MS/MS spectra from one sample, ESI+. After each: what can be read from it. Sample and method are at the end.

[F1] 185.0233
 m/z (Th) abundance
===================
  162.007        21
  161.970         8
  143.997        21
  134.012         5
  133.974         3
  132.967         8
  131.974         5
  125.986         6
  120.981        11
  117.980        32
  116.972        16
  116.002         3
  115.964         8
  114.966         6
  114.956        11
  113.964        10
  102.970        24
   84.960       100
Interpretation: Likely inorganic or metal-containing ion. RT 8.4 min.

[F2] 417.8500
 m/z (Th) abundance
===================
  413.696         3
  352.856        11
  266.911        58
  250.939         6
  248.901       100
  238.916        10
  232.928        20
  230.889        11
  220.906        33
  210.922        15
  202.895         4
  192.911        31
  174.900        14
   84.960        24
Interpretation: Likely inorganic or metal-containing ion. RT 8.4 min.

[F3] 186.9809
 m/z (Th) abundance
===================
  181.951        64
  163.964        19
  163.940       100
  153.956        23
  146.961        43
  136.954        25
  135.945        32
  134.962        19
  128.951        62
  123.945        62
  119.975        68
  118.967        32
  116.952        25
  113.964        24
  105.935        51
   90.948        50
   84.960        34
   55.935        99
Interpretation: Likely inorganic or metal-containing ion. RT 8.5 min.

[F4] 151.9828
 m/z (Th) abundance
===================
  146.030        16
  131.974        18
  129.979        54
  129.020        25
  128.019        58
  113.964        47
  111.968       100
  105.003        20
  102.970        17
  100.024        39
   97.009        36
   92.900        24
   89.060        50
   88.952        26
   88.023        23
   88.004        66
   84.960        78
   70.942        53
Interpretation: Likely inorganic or metal-containing ion. RT 8.5 min.

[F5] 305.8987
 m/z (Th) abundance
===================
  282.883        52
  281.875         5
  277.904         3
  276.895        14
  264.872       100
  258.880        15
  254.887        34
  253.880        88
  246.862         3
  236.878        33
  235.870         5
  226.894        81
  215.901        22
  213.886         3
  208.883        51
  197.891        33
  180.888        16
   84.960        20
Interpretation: Likely inorganic or metal-containing ion. RT 8.5 min.

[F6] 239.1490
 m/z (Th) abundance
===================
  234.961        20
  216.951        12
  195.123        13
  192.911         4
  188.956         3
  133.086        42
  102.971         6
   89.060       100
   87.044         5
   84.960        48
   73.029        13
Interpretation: Likely pentaethylene glycol, OCCOCCOCCOCCOCCO or a close isomer (C10H22O6, [M+H]+). RT 8.4 min.
Assigned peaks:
- 195.123: C8H19O5+ (C2H4O lost)
- 133.086: C6H13O3+ (C4H10O3 lost)
- 89.060: C4H9O2+ (C6H14O4 lost)
- 87.044: C4H7O2+ (C6H16O4 lost)
- 73.029: C3H5O2+ (C7H18O4 lost)
Structure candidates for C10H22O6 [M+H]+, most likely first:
- pentaethylene glycol, OCCOCCOCCOCCOCCO 0.43
- other 0.57

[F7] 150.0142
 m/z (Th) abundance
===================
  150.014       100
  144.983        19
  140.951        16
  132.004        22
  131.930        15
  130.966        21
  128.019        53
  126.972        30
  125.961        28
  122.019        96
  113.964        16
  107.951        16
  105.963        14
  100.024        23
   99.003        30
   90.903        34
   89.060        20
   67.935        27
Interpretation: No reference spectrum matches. Formula: undetermined. Losses from the precursor: H2O to 132.004, CO to 122.019. RT 8.5 min.

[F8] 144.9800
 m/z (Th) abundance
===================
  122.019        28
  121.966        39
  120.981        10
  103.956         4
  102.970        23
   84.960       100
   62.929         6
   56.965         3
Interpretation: Likely inorganic or metal-containing ion. RT 8.5 min.

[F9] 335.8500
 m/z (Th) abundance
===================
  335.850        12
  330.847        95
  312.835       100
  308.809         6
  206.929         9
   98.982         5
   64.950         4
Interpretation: Likely inorganic or metal-containing ion. This scan alone may not settle the call. RT 8.6 min.

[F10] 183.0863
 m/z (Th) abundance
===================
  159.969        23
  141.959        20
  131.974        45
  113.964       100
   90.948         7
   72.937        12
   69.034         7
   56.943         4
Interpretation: The ion is C6H15O6+. Much of the strong signal is not assigned to this ion. RT 8.6 min.

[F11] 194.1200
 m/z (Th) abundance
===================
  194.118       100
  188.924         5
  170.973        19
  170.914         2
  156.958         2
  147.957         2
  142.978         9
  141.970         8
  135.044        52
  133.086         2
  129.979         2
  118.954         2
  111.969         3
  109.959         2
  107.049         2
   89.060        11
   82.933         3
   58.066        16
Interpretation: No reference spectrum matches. Formula: undetermined. Fragments with one fitting formula: 89.060 C4H9O2+, 58.066 C3H8N+. RT 8.5 min.

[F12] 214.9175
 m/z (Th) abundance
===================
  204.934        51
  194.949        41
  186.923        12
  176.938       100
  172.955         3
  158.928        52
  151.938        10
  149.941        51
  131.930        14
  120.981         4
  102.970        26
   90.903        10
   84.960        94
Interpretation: Likely inorganic or metal-containing ion. RT 8.5 min.

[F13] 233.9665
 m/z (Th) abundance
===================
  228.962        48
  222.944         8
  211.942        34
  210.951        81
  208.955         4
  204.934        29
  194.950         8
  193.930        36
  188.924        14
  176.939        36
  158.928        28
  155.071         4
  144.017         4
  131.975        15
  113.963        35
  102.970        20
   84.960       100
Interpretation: Likely inorganic or metal-containing ion. RT 8.5 min.

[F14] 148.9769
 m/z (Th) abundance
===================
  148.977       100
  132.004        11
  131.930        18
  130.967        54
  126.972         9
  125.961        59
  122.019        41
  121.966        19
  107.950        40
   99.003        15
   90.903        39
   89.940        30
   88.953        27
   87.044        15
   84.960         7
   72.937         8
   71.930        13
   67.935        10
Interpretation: Likely inorganic or metal-containing ion. RT 8.6 min.

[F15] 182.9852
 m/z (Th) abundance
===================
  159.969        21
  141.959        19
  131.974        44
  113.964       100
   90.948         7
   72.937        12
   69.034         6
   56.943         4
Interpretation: Likely inorganic or metal-containing ion. RT 8.4 min.

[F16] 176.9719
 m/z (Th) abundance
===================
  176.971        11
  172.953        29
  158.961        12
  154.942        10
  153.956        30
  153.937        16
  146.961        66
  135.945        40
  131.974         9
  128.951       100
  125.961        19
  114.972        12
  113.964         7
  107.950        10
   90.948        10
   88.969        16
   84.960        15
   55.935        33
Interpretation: Likely inorganic or metal-containing ion. RT 8.4 min.

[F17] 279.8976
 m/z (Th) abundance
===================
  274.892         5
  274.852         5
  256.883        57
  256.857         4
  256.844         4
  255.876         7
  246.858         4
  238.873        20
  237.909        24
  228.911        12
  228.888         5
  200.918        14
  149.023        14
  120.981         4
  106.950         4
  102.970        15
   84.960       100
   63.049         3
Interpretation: Likely inorganic or metal-containing ion. RT 8.5 min.

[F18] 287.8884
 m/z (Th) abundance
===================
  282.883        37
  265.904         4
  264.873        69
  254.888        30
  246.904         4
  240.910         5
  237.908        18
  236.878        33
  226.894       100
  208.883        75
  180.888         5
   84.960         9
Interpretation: Likely inorganic or metal-containing ion. RT 8.5 min.

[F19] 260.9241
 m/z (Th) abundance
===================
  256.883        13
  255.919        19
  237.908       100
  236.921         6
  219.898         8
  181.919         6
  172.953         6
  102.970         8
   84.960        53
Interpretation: Likely inorganic or metal-containing ion. RT 8.4 min.

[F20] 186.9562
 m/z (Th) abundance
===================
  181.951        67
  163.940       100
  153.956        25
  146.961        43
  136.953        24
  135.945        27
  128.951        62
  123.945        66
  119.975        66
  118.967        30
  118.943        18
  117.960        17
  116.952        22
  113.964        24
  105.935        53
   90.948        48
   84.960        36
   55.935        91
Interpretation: Likely inorganic or metal-containing ion. RT 8.5 min.

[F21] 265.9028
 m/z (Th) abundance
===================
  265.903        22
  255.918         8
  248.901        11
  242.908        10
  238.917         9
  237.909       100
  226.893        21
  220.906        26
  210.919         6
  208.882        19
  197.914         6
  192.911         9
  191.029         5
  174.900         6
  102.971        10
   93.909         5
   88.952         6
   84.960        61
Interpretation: Likely inorganic or metal-containing ion. RT 8.5 min.

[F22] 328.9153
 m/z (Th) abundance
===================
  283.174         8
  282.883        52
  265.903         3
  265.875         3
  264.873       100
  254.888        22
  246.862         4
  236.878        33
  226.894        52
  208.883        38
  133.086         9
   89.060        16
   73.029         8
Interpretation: Likely inorganic or metal-containing ion. RT 8.5 min.

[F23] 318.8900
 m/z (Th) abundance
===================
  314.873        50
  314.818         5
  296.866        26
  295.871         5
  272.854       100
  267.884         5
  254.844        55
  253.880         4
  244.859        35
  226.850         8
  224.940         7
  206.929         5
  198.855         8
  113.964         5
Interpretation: Likely inorganic or metal-containing ion. RT 8.5 min.

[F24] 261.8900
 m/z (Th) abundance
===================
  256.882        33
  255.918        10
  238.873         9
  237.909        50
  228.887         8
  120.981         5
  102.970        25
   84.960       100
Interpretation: Likely inorganic or metal-containing ion. RT 8.5 min.

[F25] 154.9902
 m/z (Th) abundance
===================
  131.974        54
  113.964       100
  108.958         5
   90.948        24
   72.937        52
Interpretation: Likely inorganic or metal-containing ion. RT 8.5 min.

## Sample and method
Source given for the study: environmental samples
MS platform: Q Exactive
Preparation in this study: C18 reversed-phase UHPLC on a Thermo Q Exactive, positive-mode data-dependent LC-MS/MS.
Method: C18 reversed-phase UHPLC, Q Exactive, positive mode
Dataset: EMP 500 Metabolomics
Tags: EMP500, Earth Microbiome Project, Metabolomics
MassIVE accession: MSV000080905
